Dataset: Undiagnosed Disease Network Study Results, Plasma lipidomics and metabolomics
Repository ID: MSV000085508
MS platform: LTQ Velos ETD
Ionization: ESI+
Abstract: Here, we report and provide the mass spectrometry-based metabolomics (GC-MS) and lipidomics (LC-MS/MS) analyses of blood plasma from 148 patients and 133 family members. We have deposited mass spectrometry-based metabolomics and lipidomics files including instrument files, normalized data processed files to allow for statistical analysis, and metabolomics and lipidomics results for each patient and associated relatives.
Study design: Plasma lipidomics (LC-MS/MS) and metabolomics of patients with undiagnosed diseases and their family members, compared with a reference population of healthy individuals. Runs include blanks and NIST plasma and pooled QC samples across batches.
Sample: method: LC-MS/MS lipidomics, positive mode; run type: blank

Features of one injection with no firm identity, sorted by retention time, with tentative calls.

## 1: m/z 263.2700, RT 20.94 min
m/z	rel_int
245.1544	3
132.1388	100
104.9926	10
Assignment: Best ion formula, uncertain: C14H35N2O2+.
Annotated peaks: 132.1388 C7H18NO+

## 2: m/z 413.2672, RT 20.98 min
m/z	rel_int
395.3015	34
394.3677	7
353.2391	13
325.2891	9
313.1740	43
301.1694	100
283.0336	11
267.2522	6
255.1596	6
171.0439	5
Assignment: Best ion formula, uncertain: C24H38NaO4+. A better scan would help confirm this.

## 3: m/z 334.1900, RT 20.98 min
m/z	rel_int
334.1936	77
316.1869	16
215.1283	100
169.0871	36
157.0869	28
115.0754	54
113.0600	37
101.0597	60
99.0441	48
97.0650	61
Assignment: Fragments with one fitting formula: 169.0871 C9H13O3+, 157.0869 C8H13O3+, 113.0600 C6H9O2+, 97.0650 C6H9O+.
